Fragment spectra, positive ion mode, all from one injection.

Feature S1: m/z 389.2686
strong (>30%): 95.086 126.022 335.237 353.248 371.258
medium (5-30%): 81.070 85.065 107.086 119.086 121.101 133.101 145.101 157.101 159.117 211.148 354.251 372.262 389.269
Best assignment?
Likely CC(CCC(=O)O)C1CCC2C3C(O)C(O)C4CC(O)CCC4(C)C3CC(O)C12C or a close isomer (C24H40O6, [M+H-2H2O]+). (p = 0.82). Retention time: 219 s.
Chance of each structure: 3beta,7alpha,12alpha-Trihydroxychol-5-en-24-oic Acid, CC(CCC(=O)O)C1CCC2C3C(O)C=C4CC(O)CCC4(C)C3CC(O)C12C as [M+H-H2O]+: 11%; CC(CCC(=O)O)C1CCC2C3C(O)C(O)C4CC(O)CCC4(C)C3CC(O)C12C as [M+H-2H2O]+: 5%; CC(CCC(=O)O)C1CCC2C3C(=O)C(O)C4CC(O)CCC4(C)C3CCC12C as [M+H-H2O]+: 4%; not listed: 80%
Peaks: 389.269 = precursor; 371.258 = C24H35O3+ loss of H2O; 353.248 = C24H33O2+ loss of 2 H2O; 335.237 = C24H31O+ loss of 3 H2O; 211.148 = C16H19+ loss of C8H18O4; 159.117 = C12H15+; 157.101 = C12H13+; 145.101 = C11H13+; 133.101 = C10H13+; 121.101 = C9H13+; 119.086 = C9H11+; 107.086 = C8H11+; 95.086 = C7H11+; 85.065 = C5H9O+; 81.070 = C6H9+

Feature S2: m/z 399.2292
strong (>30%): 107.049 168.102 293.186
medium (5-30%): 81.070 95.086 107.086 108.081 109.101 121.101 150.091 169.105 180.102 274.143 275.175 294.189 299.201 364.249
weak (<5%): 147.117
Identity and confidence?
C23H31N2O4+; most likely C23H30N2O4 as [M+H]+. No structure assigned. (p = 0.82). Retention time: 223 s.
Peaks: 299.201 = C20H27O2+ loss of C3H4N2O2; 293.186 = C16H25N2O3+ loss of C7H6O; 275.175 = C16H23N2O2+ loss of C7H8O2; 274.143 = C16H20NO3+ loss of C7H11NO; 180.102 = C10H14NO2+; 168.102 = C9H14NO2+; 150.091 = C9H12NO+; 147.117 = C11H15+; 121.101 = C9H13+; 109.101 = C8H13+; 108.081 = C7H10N+; 107.086 = C8H11+; 107.049 = C7H7O+; 95.086 = C7H11+; 81.070 = C6H9+

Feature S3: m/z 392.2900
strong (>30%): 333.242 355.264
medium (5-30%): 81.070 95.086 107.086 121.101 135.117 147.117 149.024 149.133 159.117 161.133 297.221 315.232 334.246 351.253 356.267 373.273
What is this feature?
Ion formula probably C24H39O4+. What was isolated is the M+1 isotope of that ion. (p = 0.53). Retention time: 223 s.

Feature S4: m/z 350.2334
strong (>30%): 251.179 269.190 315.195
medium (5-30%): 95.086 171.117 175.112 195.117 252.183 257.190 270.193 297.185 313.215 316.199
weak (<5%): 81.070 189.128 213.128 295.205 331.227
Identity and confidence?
Tentatively CC(C)(O)c1ccc2c(c1)C(O)CC1C(C)(C(=O)O)CCCC21C or a related isomer (C20H28O4, [M+NH4]+). (p = 0.64). Retention time: 228 s.
Chance of each structure for C20H28O4 [M+NH4]+: CC(C)(O)c1ccc2c(c1)C(O)CC1C(C)(C(=O)O)CCCC21C: 28%; CC(CO)c1ccc2c(c1)C(O)CC1C(C)(C(=O)O)CCCC21C: 12%; 1beta,7beta-Dihydroxydehydroabietic acid, CC(C)c1ccc2c(c1)C(O)CC1C(C)(C(=O)O)CCC(O)C21C: 5%; CC(C)(O)c1ccc2c(c1)CCC1C(C)(C(=O)O)CCC(O)C21C: 3%; CC(O)(CO)c1ccc2c(c1)CCC1C(C)(C(=O)O)CCCC21C: 3%; not listed: 49%
Peaks: 315.195 = C20H27O3+ loss of H2O + NH3; 297.185 = C20H25O2+ loss of 2 H2O + NH3; 269.190 = C19H25O+ loss of CH7NO3; 257.190 = C18H25O+ loss of C2H7NO3; 251.179 = C19H23+ loss of CH9NO4; 189.128 = C13H17O+ loss of C7H15NO3; 175.112 = C12H15O+ loss of C8H17NO3; 171.117 = C13H15+ loss of C7H17NO4; 95.086 = C7H11+; 81.070 = C6H9+

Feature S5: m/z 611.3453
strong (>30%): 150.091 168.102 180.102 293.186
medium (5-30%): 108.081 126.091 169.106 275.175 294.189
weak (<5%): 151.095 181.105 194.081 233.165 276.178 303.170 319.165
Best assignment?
Ion formula probably C33H47N4O7+. Likely class: Tetrapyrroles and derivatives. (p = 0.85). Retention time: 232 s.
Peaks: 319.165 = C17H23N2O4+; 293.186 = C16H25N2O3+; 275.175 = C16H23N2O2+; 180.102 = C10H14NO2+; 168.102 = C9H14NO2+; 150.091 = C9H12NO+; 126.091 = C7H12NO+; 108.081 = C7H10N+

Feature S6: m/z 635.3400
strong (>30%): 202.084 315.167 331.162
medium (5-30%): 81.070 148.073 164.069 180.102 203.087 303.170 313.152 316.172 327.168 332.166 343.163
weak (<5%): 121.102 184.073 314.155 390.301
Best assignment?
C33H48N4NaO7+; most likely C33H48N4O7 as [M+Na]+. No structure assigned. (p = 0.80). Retention time: 235 s.
Peaks: 390.301 = C24H40NO3+; 202.084 = C10H13NNaO2+; 184.073 = C10H11NNaO+; 180.102 = C10H14NO2+; 164.069 = C7H11NNaO2+; 148.073 = C7H11NNaO+; 121.102 = C9H13+; 81.070 = C6H9+

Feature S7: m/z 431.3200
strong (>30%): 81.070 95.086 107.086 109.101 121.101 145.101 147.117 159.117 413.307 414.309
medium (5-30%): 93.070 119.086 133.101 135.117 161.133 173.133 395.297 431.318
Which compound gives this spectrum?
Low-mass fragments fit 173.133 C13H17+, 161.133 C12H17+, 159.117 C12H15+, 147.117 C11H15+, 145.101 C11H13+, 135.117 C10H15+, 133.101 C10H13+, 121.101 C9H13+, 119.086 C9H11+, 109.101 C8H13+, 107.086 C8H11+, 95.086 C7H11+, 93.070 C7H9+, 81.070 C6H9+. Formula candidates: C24H47O4S+ 0.27. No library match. Retention time: 238 s.

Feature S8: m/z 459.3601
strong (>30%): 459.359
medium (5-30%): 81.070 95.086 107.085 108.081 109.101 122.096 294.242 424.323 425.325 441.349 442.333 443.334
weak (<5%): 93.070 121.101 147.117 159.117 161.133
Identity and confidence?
Mass differences fit NH3 to 442.333, H2O to 441.349, H2O + NH3 to 424.323. Formula candidates: C28H47N2O3+ 0.81. Top candidate: [M+H]+ of C28H46N2O3. Under C28H47N2O3+: assigned ions: 442.333 C28H44NO3+, 441.349 C28H45N2O2+, 424.323 C28H42NO2+, 294.242 C18H32NO2+, 161.133 C12H17+, 159.117 C12H15+, 147.117 C11H15+, 122.096 C8H12N+, 121.101 C9H13+, 109.101 C8H13+, 108.081 C7H10N+, 107.085 C8H11+, 95.086 C7H11+, 93.070 C7H9+, 81.070 C6H9+. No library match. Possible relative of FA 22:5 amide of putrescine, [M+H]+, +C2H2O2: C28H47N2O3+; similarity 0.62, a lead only. Retention time: 242 s.

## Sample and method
Source: Rattus norvegicus
Acquired on: Q Exactive
Preparation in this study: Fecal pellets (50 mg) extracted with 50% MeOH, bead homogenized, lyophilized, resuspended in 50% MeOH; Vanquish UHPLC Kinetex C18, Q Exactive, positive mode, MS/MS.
Sample: material: feces
Project: ONR RatStudy
MassIVE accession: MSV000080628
